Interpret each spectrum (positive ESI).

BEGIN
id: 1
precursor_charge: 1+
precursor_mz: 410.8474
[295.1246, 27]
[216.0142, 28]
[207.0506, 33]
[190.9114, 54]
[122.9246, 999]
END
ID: Reads as inorganic or metal-containing ion. RT = 83 s Collision energy 30.

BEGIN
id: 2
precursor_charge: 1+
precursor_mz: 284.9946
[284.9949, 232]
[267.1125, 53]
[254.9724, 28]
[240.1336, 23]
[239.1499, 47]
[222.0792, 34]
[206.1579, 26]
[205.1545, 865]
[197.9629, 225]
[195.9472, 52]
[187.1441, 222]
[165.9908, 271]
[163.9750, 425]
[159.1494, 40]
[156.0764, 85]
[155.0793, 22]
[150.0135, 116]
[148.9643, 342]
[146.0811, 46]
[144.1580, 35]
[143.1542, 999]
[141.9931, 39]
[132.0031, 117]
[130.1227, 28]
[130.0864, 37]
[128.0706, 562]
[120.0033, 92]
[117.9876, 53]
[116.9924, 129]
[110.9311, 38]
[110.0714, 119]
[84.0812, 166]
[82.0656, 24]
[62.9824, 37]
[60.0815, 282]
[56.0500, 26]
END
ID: By mass alone: 84.0812 C5H10N+. Possible markers: 84.0812 (lysine or pipecolate immonium). Formula: undetermined. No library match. RT = 84 s Collision energy 30.

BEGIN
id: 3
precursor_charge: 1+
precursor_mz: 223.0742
[223.0747, 61] = C7H15N2O4S+ (precursor)
[206.1022, 304]
[188.0916, 156]
[170.0810, 20]
[158.0810, 58] = C7H12NO3+ (loss of H3NOS)
[149.0232, 110]
[135.0309, 22]
[134.0270, 999] = C4H8NO2S+ (loss of C3H7NO2)
[97.0288, 22]
[88.0219, 216] = C3H6NS+
[86.0605, 94] = C4H8NO+
[74.0606, 54] = C3H8NO+
[62.0607, 25]
[56.0502, 63] = C3H6N+
END
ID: Likely Cystathionine, NC(CCSCC(N)C(=O)O)C(=O)O (C7H14N2O4S, [M+H]+). RT = 84 s Collision energy 30.
Candidates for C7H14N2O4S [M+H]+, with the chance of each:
- Cystathionine, NC(CCSCC(N)C(=O)O)C(=O)O, p=86%
- none of these, p=14%

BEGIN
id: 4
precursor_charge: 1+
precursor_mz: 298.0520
[298.0526, 54] = C8H16N3O5S2+ (precursor)
[282.1081, 250]
[281.1239, 97]
[255.1450, 39]
[254.1133, 429]
[253.1291, 190]
[238.1183, 286]
[236.1029, 118]
[235.0202, 148] = C7H11N2O3S2+ (loss of CH5NO2)
[210.1234, 557]
[195.0258, 39]
[192.1130, 374]
[190.0968, 101]
[179.0484, 57] = C5H11N2O3S+
[178.0357, 32]
[177.9987, 30]
[177.0327, 999] = C5H9N2O3S+
[170.0922, 922] = C7H12N3O2+
[153.9988, 34]
[153.0657, 248] = C7H9N2O2+
[151.9831, 79] = C3H6NO2S2+
[145.0608, 50] = C5H9N2O3+
[136.0616, 338] = C4H10NO4+
[131.0450, 91] = C4H7N2O3+
[130.0498, 460] = C5H8NO3+
[129.0657, 103] = C5H9N2O2+
[126.1026, 190] = C6H12N3+
[124.0870, 132] = C6H10N3+
[122.0270, 210] = C3H8NO2S+
[112.0395, 105] = C5H6NO2+
[109.0762, 700] = C6H9N2+
[97.0763, 48] = C5H9N2+
[96.0684, 53]
[92.0166, 35]
[84.0449, 130] = C4H6NO+
[59.0610, 29]
END
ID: [M+H]+ of C8H15N3O5S2; a weak lead is Cystinylglycine, NC(CSSCC(N)C(=O)NCC(=O)O)C(=O)O or something close to it. RT = 86 s Collision energy 30.
Candidates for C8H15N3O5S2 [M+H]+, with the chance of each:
- Cystinylglycine, NC(CSSCC(N)C(=O)NCC(=O)O)C(=O)O, p=43%
- NCC(=O)NC(CSSCC(N)C(=O)O)C(=O)O, p=6%
- none of these, p=51%

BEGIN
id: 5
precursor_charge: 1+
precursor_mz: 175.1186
[175.1180, 999] = C6H15N4O2+ (precursor)
[159.0764, 35]
[158.0926, 121] = C6H12N3O2+ (loss of NH3)
[158.0809, 112]
[157.1083, 35] = C6H13N4O+ (loss of H2O)
[140.0704, 10]
[134.0446, 50]
[130.0974, 124] = C5H12N3O+ (loss of CH3NO)
[130.0866, 19]
[116.0707, 363] = C5H10NO2+ (loss of CH5N3)
[116.0343, 29]
[115.0866, 25] = C5H11N2O+ (loss of CH4N2O)
[112.0874, 36] = C5H10N3+ (loss of CH5NO2)
[102.0916, 43] = C5H12NO+ (loss of CH3N3O)
[88.0398, 42] = C3H6NO2+ (loss of C3H9N3)
[86.0604, 34] = C4H8NO+ (loss of C2H7N3O)
[84.0811, 59] = C5H10N+ (loss of CH5N3O2)
[74.0242, 35] = C2H4NO2+
[73.0290, 13]
[72.0814, 27] = C4H10N+
[70.0657, 346] = C4H8N+
[61.0404, 10]
[60.0564, 395]
[58.0658, 78] = C3H8N+
END
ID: Tentatively Arginine, NC(N)=NCCCC(N)C(=O)O (C6H14N4O2, [M+H]+). RT = 87 s Collision energy 30.
Candidates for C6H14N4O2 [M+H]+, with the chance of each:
- Arginine, NC(N)=NCCCC(N)C(=O)O, p=67%
- none of these, p=33%

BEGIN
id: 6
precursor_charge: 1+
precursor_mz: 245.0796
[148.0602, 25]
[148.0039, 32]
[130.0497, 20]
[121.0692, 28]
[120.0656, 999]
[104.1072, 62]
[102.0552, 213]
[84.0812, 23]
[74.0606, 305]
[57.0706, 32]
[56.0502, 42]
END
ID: By mass alone: 120.0656 C4H10NO3+, 104.1072 C5H14NO+, 102.0552 C4H8NO2+, 74.0606 C3H8NO+. Tentative formulas, best first: C6H17N2O6S+ (score 0.39, explains 82%); C8H14N4O3P+ (score 0.10, explains 80%). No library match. RT = 88 s Collision energy 30.

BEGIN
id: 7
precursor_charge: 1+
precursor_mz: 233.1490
[233.1493, 999] = C10H21N2O4+ (precursor)
[216.0863, 29]
[216.0517, 8]
[188.0917, 11] = C8H14NO4+ (loss of C2H7N)
[174.0760, 14] = C7H12NO4+ (loss of C3H9N)
[173.1281, 11] = C8H17N2O2+ (loss of C2H4O2)
[170.0809, 6] = C8H12NO3+ (loss of C2H9NO)
[143.0573, 6]
[130.0862, 25] = C6H12NO2+
[126.0548, 7] = C6H8NO2+
[102.0552, 13] = C4H8NO2+
[97.0288, 21] = C5H5O2+
[90.0553, 12] = C3H8NO2+
[85.0289, 6] = C4H5O2+
[84.0812, 19] = C5H10N+
[84.0448, 37] = C4H6NO+
[69.0341, 5] = C4H5O+
[60.0815, 64] = C3H10N+
END
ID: Tentative composition C10H21N2O4+. RT = 88 s Collision energy 30.

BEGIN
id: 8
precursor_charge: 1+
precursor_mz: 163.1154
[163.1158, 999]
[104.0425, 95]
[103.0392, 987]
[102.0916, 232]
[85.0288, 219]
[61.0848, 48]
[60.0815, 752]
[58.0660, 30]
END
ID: Composition C7H16NO3+; not identified further. What was isolated is the M+1 isotope of that ion. RT = 90 s Collision energy 30.

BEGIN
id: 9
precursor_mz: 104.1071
[104.1072, 999] = C5H14NO+ (precursor)
[87.0445, 220]
[86.0605, 68]
[69.0341, 52]
[60.0815, 129] = C3H10N+ (loss of C2H4O)
[58.0659, 381] = C3H8N+ (loss of C2H6O)
END
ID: Likely Choline, C[N+](C)(C)CCO or a close isomer (C5H14NO, [M]+). Likely class: Organonitrogen compounds. The spectrum may be mixed. RT = 93 s Collision energy 30.
Candidates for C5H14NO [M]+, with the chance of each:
- Choline, C[N+](C)(C)CCO, p=48%
- none of these, p=52%

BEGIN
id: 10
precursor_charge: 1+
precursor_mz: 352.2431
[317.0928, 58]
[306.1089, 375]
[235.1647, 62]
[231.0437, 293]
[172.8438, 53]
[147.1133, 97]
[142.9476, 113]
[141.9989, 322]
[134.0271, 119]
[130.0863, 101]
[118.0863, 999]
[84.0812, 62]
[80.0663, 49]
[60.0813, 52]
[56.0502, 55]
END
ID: By mass alone: 147.1133 C6H15N2O2+, 130.0863 C6H12NO2+, 118.0863 C5H12NO2+, 84.0812 C5H10N+, 60.0813 C3H10N+. Formula: undetermined. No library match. RT = 94 s Collision energy 30.

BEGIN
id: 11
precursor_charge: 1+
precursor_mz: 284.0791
[284.0822, 94] = C9H18NO7S+ (precursor)
[248.0588, 86] = C9H14NO5S+ (loss of 2 H2O)
[230.0485, 93] = C9H12NO4S+ (loss of 3 H2O)
[206.0211, 514]
[188.0376, 168] = C7H10NO3S+ (loss of C2H8O4)
[187.1075, 123]
[171.0107, 102] = C7H7O3S+
[170.0809, 55] = C8H12NO3+
[168.0655, 483] = C8H10NO3+
[164.0374, 255] = C5H10NO3S+
[158.0267, 129] = C6H8NO2S+
[154.0583, 48]
[150.0544, 213] = C8H8NO2+
[146.0269, 999] = C5H8NO2S+
[145.0976, 45]
[145.0491, 100] = C6H9O4+
[141.1019, 53]
[138.0545, 130] = C7H8NO2+
[134.0269, 748] = C4H8NO2S+
[132.0767, 263]
[128.0706, 142] = C6H10NO2+
[127.0391, 213] = C6H7O3+
[126.0550, 941] = C6H8NO2+
[126.0221, 138] = C2H8NO3S+
[122.0271, 947] = C3H8NO2S+
[109.0286, 126] = C6H5O2+
[108.0447, 126] = C6H6NO+
[103.0391, 168] = C4H7O3+
[102.0553, 91] = C4H8NO2+
[100.0219, 407] = C4H6NS+
[98.0603, 111] = C5H8NO+
[97.0287, 127] = C5H5O2+
[88.0220, 210] = C3H6NS+
[85.0288, 446] = C4H5O2+
[84.0449, 120] = C4H6NO+
[56.0502, 236] = C3H6N+
END
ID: Composition C9H18NO7S+; not identified further. This scan alone may not settle the call. RT = 95 s Collision energy 30.

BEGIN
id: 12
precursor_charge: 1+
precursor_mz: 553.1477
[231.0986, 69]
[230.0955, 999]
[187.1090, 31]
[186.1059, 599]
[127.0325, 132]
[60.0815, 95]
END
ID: By mass alone: 60.0815 C3H10N+. Formula: undetermined. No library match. RT = 104 s Collision energy 30.

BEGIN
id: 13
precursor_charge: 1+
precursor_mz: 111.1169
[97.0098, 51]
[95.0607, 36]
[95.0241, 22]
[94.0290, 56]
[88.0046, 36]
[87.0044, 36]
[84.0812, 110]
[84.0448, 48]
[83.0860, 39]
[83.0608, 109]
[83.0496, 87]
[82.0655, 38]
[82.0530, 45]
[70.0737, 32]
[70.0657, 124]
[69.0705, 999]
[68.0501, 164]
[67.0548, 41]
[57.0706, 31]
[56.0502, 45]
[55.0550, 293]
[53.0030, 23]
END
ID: Precursor loses C3H6 to 69.0705, C4H8 to 55.0550. By mass alone: 69.0705 C5H9+. Formula: undetermined. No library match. RT = 105 s Collision energy 30.

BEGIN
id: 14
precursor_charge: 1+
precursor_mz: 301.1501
[301.1495, 286] = C12H21N4O5+ (precursor)
[285.0722, 35]
[256.1288, 68] = C11H18N3O4+ (loss of CH3NO)
[255.1446, 44]
[255.1159, 45]
[254.1132, 149] = C11H16N3O4+ (loss of CH5NO)
[241.1288, 32]
[239.0656, 70]
[238.1183, 140] = C11H16N3O3+ (loss of CH5NO2)
[211.1269, 54]
[210.1232, 215] = C10H16N3O2+ (loss of C2H5NO3)
[186.0876, 105] = C7H12N3O3+
[185.0919, 96] = C8H13N2O3+
[178.0163, 46]
[173.0556, 40] = C6H9N2O4+
[171.0955, 46]
[170.0920, 196] = C7H12N3O2+
[158.1172, 143] = C8H16NO2+
[157.0970, 50] = C7H13N2O2+
[155.0448, 94] = C6H7N2O3+
[153.0662, 62] = C7H9N2O2+
[147.1126, 99] = C6H15N2O2+
[130.0863, 104] = C6H12NO2+
[130.0498, 204] = C5H8NO3+
[129.1022, 30]
[127.0504, 68] = C5H7N2O2+
[126.1026, 77] = C6H12N3+
[124.0872, 29]
[116.0707, 116] = C5H10NO2+
[109.0763, 165] = C6H9N2+
[96.0686, 35]
[85.0846, 37]
[85.0289, 35]
[84.0812, 999] = C5H10N+
[84.0448, 124] = C4H6NO+
[70.0657, 125] = C4H8N+
END
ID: Ion C12H21N4O5+, likely [M+H]+ of C12H20N4O5; structure open. RT = 107 s Collision energy 30.

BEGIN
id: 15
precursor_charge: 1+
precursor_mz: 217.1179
[217.1194, 174] = C9H17N2O4+ (precursor)
[199.1080, 23]
[188.9246, 39]
[158.0809, 51] = C7H12NO3+ (loss of C2H5NO)
[140.0704, 21]
[130.0862, 46] = C6H12NO2+ (loss of C3H5NO2)
[130.0499, 30]
[129.1022, 24]
[116.0709, 62] = C5H10NO2+
[113.0236, 174] = C5H5O3+
[111.1172, 43] = C8H15+
[98.0604, 58] = C5H8NO+
[88.1124, 311] = C5H14N+
[87.1046, 167]
[86.0968, 476] = C5H12N+
[85.0291, 38]
[84.0812, 37]
[84.0448, 65] = C4H6NO+
[74.0969, 59] = C4H12N+
[72.0812, 386] = C4H10N+
[70.0657, 999] = C4H8N+
[69.0705, 47] = C5H9+
[60.0815, 29]
[56.0503, 21]
END
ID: Likely prolylthreonine, CC(O)C(NC(=O)C1CCCN1)C(=O)O or a close isomer (C9H16N2O4, [M+H]+). Likely class: Carboxylic acids and derivatives. RT = 107 s Collision energy 30.
Candidates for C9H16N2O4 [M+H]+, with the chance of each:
- prolylthreonine, CC(O)C(NC(=O)C1CCCN1)C(=O)O, p=74%
- none of these, p=26%

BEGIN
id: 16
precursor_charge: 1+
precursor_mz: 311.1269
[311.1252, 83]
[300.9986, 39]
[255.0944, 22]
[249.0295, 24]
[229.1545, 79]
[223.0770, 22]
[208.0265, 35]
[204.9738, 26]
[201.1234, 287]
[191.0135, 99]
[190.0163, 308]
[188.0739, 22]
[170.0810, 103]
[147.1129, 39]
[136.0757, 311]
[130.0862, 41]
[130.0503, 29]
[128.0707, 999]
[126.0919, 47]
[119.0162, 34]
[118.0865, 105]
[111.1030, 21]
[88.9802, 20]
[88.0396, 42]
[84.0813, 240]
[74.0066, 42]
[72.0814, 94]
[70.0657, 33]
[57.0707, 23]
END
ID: By mass alone: 136.0757 C8H10NO+, 128.0707 C6H10NO2+, 118.0865 C5H12NO2+, 84.0813 C5H10N+, 72.0814 C4H10N+. Possible markers: 136.0757 (tyrosine immonium), 84.0813 (lysine or pipecolate immonium). Formula: undetermined. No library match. RT = 122 s Collision energy 30.

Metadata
Organism: Mus musculus
MS platform: Thermo Q Exactive Orbitrap
Run details: treatment: sham surgery; method: positive mode; material: kidney; strain: C57BL/6; time: day 21 after surgery
Data set: The metabolomic resetting effect of FG4592 in AKI to CKD transition-day 21
